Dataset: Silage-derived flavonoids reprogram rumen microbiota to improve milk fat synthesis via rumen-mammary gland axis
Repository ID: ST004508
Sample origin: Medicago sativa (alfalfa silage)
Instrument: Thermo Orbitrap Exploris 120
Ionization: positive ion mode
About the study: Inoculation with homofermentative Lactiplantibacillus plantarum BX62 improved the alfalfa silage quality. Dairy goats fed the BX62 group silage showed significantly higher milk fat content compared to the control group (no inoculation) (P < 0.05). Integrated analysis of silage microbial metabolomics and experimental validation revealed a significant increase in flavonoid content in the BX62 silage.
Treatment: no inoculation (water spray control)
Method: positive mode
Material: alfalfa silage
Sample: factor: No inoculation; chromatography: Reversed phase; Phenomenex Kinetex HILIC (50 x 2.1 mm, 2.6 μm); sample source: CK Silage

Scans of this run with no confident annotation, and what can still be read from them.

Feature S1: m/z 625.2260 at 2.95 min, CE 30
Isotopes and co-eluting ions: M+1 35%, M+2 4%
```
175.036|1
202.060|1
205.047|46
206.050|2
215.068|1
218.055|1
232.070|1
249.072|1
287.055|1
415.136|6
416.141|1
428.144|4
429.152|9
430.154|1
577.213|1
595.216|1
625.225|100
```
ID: Tentative composition C31H38NaO12+. Confidence 0.67.
Peak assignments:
- 205.047: C9H10NaO4+
- 415.136: C20H24NaO8+
- 429.152: C21H26NaO8+
- 625.225: C31H38NaO12+ (precursor)

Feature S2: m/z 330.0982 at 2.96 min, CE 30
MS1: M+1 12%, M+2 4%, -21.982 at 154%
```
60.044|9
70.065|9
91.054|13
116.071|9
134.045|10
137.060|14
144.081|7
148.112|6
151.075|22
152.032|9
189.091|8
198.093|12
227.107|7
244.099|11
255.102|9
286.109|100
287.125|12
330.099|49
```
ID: Losses from the precursor: CO2 to 286.109, C3H2O3 to 244.099. Low-mass fragments fit 151.075 C9H11O2+, 144.081 C10H10N+, 137.060 C8H9O2+, 116.071 C5H10NO2+, 91.054 C7H7+, 70.065 C4H8N+, 60.044 C2H6NO+. Ranked ion formulas (unconfirmed): C12H21NNaO6S+, score 0.19.

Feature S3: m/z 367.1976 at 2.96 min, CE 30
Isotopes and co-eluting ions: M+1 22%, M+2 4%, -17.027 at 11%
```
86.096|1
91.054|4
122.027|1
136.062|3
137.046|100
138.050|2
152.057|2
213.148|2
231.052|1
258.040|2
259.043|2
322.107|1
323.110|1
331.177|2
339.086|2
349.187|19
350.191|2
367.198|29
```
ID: Losses from the precursor: H2O to 349.187. Ranked ion formulas (unconfirmed): C17H27N4O5+, score 0.74. If right, neutral C17H26N4O5, [M+H]+. If C17H27N4O5+: peaks explained: 349.187 C17H25N4O4+, 137.046 C5H5N4O+.

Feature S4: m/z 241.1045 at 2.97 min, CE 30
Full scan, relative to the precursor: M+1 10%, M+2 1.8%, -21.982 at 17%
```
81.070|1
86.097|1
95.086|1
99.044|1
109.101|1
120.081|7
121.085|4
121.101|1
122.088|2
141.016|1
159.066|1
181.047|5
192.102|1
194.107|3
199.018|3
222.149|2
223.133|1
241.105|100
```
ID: Low-mass fragments fit 159.066 C7H11O4+, 120.081 C8H10N+, 109.101 C8H13+, 99.044 C5H7O2+, 95.086 C7H11+, 86.097 C5H12N+, 81.070 C6H9+.

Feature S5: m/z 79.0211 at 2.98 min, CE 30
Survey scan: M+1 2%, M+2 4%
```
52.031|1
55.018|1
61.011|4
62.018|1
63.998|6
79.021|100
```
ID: Tentatively Dimethyl sulfoxide, C[S+](C)[O-] (C2H6OS, [M+H]+). Confidence 0.55.
Structure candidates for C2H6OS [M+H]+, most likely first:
- Dimethyl sulfoxide, C[S+](C)[O-], p=55%
- something else, p=45%
Peak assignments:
- 61.011: C2H5S+ (H2O lost)
- 79.021: C2H7OS+ (precursor)

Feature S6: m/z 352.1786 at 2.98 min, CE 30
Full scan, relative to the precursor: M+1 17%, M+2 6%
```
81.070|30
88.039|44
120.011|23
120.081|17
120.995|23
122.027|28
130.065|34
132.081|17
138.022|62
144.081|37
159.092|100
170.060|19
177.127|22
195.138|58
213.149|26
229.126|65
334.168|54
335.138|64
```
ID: Likely formula C15H29NO6S ([M+H]+, ion C15H30NO6S+). Likely class: Carboxylic acids and derivatives. A better scan would help confirm this. Confidence 0.88.
Peak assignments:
- 81.070: C6H9+
- 88.039: C3H6NO2+
- 120.011: C3H6NO2S+
- 120.081: C8H10N+
- 120.995: C3H5O3S+
- 122.027: C3H8NO2S+
- 130.065: C9H8N+
- 132.081: C9H10N+
- 138.022: C3H8NO3S+
- 144.081: C10H10N+
- 170.060: C11H8NO+
- 177.127: C12H17O+
- 195.138: C12H19O2+
- 213.149: C12H21O3+
- 229.126: C12H21O2S+
- 334.168: C15H28NO5S+ (H2O lost)

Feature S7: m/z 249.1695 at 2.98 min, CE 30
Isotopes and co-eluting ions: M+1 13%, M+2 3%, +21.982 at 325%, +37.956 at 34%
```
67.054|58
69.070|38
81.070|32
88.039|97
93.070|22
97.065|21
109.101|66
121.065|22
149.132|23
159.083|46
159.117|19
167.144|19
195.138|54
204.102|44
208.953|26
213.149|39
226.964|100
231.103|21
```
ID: The ion is C12H25O5+. Another ion of the same compound would help confirm this. Confidence 0.98.
Peak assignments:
- 67.054: C5H7+
- 69.070: C5H9+
- 81.070: C6H9+
- 93.070: C7H9+
- 97.065: C6H9O+
- 109.101: C8H13+
- 121.065: C8H9O+
- 149.132: C11H17+
- 159.117: C12H15+ (H10O5 lost)
- 167.144: C11H19O+ (CH6O4 lost)
- 195.138: C12H19O2+ (3 H2O lost)
- 213.149: C12H21O3+ (2 H2O lost)

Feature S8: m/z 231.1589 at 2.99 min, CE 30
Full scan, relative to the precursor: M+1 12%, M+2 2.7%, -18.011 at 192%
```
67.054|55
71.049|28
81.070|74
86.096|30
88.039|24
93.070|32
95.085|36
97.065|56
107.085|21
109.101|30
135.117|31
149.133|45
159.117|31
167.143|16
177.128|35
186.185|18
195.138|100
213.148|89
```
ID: Losses from the precursor: H2O to 213.148, 2 H2O to 195.138, 3 H2O to 177.128, CH2O2 + H2O to 167.143. Low-mass fragments fit 167.143 C11H19O+, 109.101 C8H13+, 97.065 C6H9O+, 95.085 C7H11+, 86.096 C5H12N+, 81.070 C6H9+, 71.049 C4H7O+, 67.054 C5H7+.

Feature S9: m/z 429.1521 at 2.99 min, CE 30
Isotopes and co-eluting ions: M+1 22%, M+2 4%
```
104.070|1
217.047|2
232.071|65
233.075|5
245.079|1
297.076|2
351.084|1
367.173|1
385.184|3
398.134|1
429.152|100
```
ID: Tentatively COc1cc(C(O)C(CO)Oc2c(OC)cc(C=CCO)cc2OC)ccc1O (C21H26O8, [M+Na]+). Confidence 0.59.
Structure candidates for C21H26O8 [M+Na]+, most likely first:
- COc1cc(C(O)C(CO)Oc2c(OC)cc(C=CCO)cc2OC)ccc1O, p=59%
- COc1ccc(C(O)C(CO)Oc2c(OC)cc(C=CCO)cc2OC)cc1O, p=4%
- something else, p=37%
Peak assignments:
- 232.071: C11H13NaO4+•
- 429.152: C21H26NaO8+ (precursor)

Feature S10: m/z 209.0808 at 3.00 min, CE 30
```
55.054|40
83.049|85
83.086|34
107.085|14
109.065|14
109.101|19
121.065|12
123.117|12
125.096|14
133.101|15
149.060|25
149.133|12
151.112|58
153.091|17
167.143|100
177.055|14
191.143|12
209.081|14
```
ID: The ion is C11H13O4+. Confidence 0.94. The spectrum may be mixed.
Peak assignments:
- 55.054: C4H7+
- 83.049: C5H7O+
- 107.085: C8H11+
- 109.065: C7H9O+
- 109.101: C8H13+ (C3O4 lost)
- 121.065: C8H9O+ (C3H4O3 lost)
- 125.096: C8H13O+ (C3O3 lost)
- 149.060: C9H9O2+ (C2H4O2 lost)
- 153.091: C9H13O2+ (C2O2 lost)
- 177.055: C10H9O3+ (CH4O lost)
- 209.081: C11H13O4+ (precursor)

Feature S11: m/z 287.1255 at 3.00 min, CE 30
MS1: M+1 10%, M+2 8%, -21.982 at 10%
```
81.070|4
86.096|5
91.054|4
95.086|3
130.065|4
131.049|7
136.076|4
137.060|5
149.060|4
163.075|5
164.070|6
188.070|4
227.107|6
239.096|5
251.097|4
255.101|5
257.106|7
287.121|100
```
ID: Losses from the precursor: CH4O to 255.101. Low-mass fragments fit 136.076 C8H10NO+, 130.065 C9H8N+, 95.086 C7H11+, 91.054 C7H7+, 86.096 C5H12N+, 81.070 C6H9+.

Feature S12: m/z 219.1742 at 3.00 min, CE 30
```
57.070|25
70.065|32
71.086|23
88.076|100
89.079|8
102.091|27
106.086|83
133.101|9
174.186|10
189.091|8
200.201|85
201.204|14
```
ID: Low-mass fragments fit 133.101 C10H13+, 71.086 C5H11+, 57.070 C4H9+. The spectrum may be mixed.

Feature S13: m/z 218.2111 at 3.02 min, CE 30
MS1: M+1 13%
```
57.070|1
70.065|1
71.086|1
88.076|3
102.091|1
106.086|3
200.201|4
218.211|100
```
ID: Tentatively 2-[2-hydroxyethyl(octyl)amino]ethanol, CCCCCCCCN(CCO)CCO (C12H27NO2, [M+H]+). Likely class: Organonitrogen compounds. Confidence 0.60.
Structure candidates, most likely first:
- 2-[2-hydroxyethyl(octyl)amino]ethanol, CCCCCCCCN(CCO)CCO as [M+H]+, p=60%
- Dodecanoic acid, CCCCCCCCCCCC(=O)O as [M+NH4]+, p=7%
- something else, p=33%
Peak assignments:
- 57.070: C4H9+
- 70.065: C4H8N+
- 71.086: C5H11+
- 88.076: C4H10NO+
- 102.091: C5H12NO+
- 106.086: C4H12NO2+
- 200.201: C12H26NO+ (H2O lost)
- 218.211: C12H28NO2+ (precursor)

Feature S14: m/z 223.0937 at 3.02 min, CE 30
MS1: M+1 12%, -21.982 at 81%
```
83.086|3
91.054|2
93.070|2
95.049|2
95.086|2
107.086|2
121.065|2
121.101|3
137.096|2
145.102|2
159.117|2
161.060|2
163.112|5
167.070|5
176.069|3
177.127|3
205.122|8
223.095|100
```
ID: Tentative composition C10H16NaO4+. The call may need more than this one scan. Confidence 0.68.
Peak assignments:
- 83.086: C6H11+
- 91.054: C7H7+
- 93.070: C7H9+
- 95.049: C6H7O+
- 95.086: C7H11+
- 107.086: C8H11+
- 121.065: C8H9O+
- 121.101: C9H13+
- 137.096: C9H13O+ (CH3NaO3 lost)
- 167.070: C9H11O3+ (CH5NaO lost)
- 223.095: C10H16NaO4+ (precursor)

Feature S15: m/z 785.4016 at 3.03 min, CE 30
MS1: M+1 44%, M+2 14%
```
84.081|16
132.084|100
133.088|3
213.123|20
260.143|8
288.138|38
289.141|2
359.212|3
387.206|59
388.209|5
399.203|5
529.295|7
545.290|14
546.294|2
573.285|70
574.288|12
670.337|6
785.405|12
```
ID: Likely formula C38H56N8O8S ([M+H]+, ion C38H57N8O8S+). A better scan would help confirm this. Confidence 0.73.
Peak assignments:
- 84.081: C5H10N+
- 132.084: C6H14NS+
- 670.337: C33H48N7O6S+
- 785.405: C38H57N8O8S+ (precursor)

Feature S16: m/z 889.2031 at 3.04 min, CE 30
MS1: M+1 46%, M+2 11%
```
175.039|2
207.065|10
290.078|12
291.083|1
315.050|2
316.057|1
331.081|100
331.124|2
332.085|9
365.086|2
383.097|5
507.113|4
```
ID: [M+H]+ of C40H40O23; a weak lead is Tricin 7-[sinapoyl-(->2)-glucuronyl-(1->2)-glucuronide], COc1cc(C=CC(=O)OC2C(OC3C(Oc4cc(O)c5c(=O)cc(-c6cc(OC)c(O)c(OC)c6)oc5c4)OC(C(=O)O)C(O)C3O)OC(C(=O)O)C(O)C2O)cc(OC)c1O or something close to it. Likely class: Flavonoids. Confidence 0.63.
Structure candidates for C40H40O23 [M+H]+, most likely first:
- Tricin 7-[sinapoyl-(->2)-glucuronyl-(1->2)-glucuronide], COc1cc(C=CC(=O)OC2C(OC3C(Oc4cc(O)c5c(=O)cc(-c6cc(OC)c(O)c(OC)c6)oc5c4)OC(C(=O)O)C(O)C3O)OC(C(=O)O)C(O)C2O)cc(OC)c1O, p=63%
- something else, p=37%
Peak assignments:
- 207.065: C11H11O4+
- 290.078: C15H14O6+•
- 331.081: C17H15O7+
- 383.097: C17H19O10+

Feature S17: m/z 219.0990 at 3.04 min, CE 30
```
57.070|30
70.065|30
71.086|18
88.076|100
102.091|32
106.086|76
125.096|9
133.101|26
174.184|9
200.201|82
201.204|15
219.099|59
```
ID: Low-mass fragments fit 133.101 C10H13+, 125.096 C8H13O+, 106.086 C4H12NO2+, 102.091 C5H12NO+, 88.076 C4H10NO+, 71.086 C5H11+, 70.065 C4H8N+, 57.070 C4H9+. The spectrum may be mixed.

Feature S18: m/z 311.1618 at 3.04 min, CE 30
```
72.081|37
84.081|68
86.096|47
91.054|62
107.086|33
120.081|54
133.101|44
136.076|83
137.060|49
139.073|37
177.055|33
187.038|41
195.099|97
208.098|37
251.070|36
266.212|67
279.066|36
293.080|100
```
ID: Low-mass fragments fit 136.076 C8H10NO+, 133.101 C10H13+, 120.081 C8H10N+, 107.086 C8H11+, 91.054 C7H7+, 86.096 C5H12N+, 84.081 C5H10N+, 72.081 C4H10N+. The spectrum may be mixed.

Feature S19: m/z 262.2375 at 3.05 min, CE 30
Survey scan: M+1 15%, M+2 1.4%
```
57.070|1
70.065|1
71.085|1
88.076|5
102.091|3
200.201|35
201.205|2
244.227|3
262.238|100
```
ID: [M+H]+ of C14H31NO3, probably 2-[2-(2-hydroxyethoxy)ethyl-octylamino]ethanol, CCCCCCCCN(CCO)CCOCCO. Likely class: Organonitrogen compounds. Confidence 0.70.
Structure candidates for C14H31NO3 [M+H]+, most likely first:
- 2-[2-(2-hydroxyethoxy)ethyl-octylamino]ethanol, CCCCCCCCN(CCO)CCOCCO, p=70%
- something else, p=30%
Peak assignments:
- 70.065: C4H8N+
- 88.076: C4H10NO+
- 102.091: C5H12NO+
- 200.201: C12H26NO+ (C2H6O2 lost)
- 244.227: C14H30NO2+ (H2O lost)
- 262.238: C14H32NO3+ (precursor)

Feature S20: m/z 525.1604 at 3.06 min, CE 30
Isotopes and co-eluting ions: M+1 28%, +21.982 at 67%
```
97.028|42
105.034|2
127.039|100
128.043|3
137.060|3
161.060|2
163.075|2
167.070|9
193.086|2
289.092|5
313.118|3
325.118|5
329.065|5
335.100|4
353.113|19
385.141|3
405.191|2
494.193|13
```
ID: Likely formula C24H28O13 ([M+H]+, ion C24H29O13+). Confidence 0.77.
Structure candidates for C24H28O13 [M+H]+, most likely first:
- Cc1occc(=O)c1OC1OC(COC2OCC(O)(COC(=O)c3ccccc3)C2O)C(O)C(O)C1O (in silico), p=10%
- Cc1occc(=O)c1OC1OC(CO)C(O)C(O)C1OC1OCC(O)(COC(=O)c2ccccc2)C1O (in silico), p=4%
- something else, p=86%
Peak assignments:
- 97.028: C5H5O2+
- 127.039: C6H7O3+
- 167.070: C9H11O3+
- 289.092: C12H17O8+
- 329.065: C17H13O7+

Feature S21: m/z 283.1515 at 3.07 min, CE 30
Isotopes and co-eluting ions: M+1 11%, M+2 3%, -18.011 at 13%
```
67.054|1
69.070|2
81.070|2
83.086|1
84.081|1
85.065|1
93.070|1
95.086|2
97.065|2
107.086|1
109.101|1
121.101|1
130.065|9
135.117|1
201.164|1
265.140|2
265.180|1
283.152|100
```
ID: Losses from the precursor: H2O to 265.140. Low-mass fragments fit 130.065 C9H8N+, 121.101 C9H13+, 109.101 C8H13+, 107.086 C8H11+, 97.065 C6H9O+, 95.086 C7H11+, 93.070 C7H9+, 85.065 C5H9O+, 84.081 C5H10N+, 83.086 C6H11+, 81.070 C6H9+, 69.070 C5H9+, 67.054 C5H7+.

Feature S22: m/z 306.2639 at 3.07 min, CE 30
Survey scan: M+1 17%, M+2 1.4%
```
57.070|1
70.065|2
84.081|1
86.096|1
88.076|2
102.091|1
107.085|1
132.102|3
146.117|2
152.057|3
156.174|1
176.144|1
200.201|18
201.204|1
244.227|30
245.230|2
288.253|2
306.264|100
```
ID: Tentatively 2-[2-[2-(2-hydroxyethoxy)ethyl-octylamino]ethoxy]ethanol, CCCCCCCCN(CCOCCO)CCOCCO (C16H35NO4, [M+H]+). Confidence 0.59.
Structure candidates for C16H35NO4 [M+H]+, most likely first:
- 2-[2-[2-(2-hydroxyethoxy)ethyl-octylamino]ethoxy]ethanol, CCCCCCCCN(CCOCCO)CCOCCO, p=59%
- something else, p=41%
Peak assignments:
- 70.065: C4H8N+
- 88.076: C4H10NO+
- 102.091: C5H12NO+
- 132.102: C6H14NO2+
- 146.117: C7H16NO2+
- 200.201: C12H26NO+
- 244.227: C14H30NO2+ (C2H6O2 lost)
- 288.253: C16H34NO3+ (H2O lost)
- 306.264: C16H36NO4+ (precursor)

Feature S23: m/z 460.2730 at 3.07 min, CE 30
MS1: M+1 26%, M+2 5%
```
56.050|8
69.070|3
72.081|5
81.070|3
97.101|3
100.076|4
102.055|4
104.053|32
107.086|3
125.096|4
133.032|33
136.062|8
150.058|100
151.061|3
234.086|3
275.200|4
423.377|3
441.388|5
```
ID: Likely formula C23H41NO6S ([M+H]+, ion C23H42NO6S+). Likely class: Carboxylic acids and derivatives. Confidence 0.70.
Peak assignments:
- 56.050: C3H6N+
- 72.081: C4H10N+
- 100.076: C5H10NO+
- 104.053: C4H10NS+
- 125.096: C8H13O+
- 133.032: C5H9O2S+
- 150.058: C5H12NO2S+
- 275.200: C18H27O2+

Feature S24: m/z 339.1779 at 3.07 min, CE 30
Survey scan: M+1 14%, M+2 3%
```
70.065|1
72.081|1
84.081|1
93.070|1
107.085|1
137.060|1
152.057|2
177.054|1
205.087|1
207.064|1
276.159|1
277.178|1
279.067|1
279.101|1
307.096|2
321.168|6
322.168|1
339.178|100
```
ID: Losses from the precursor: H2O to 321.168. Low-mass fragments fit 107.085 C8H11+, 93.070 C7H9+, 84.081 C5H10N+, 72.081 C4H10N+, 70.065 C4H8N+.

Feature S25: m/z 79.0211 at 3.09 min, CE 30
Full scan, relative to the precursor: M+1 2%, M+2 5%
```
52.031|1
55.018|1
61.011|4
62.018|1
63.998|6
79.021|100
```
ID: Tentatively Dimethyl sulfoxide, C[S+](C)[O-] (C2H6OS, [M+H]+). Confidence 0.55.
Structure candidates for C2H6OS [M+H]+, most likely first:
- Dimethyl sulfoxide, C[S+](C)[O-], p=55%
- something else, p=45%
Peak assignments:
- 61.011: C2H5S+ (H2O lost)
- 79.021: C2H7OS+ (precursor)
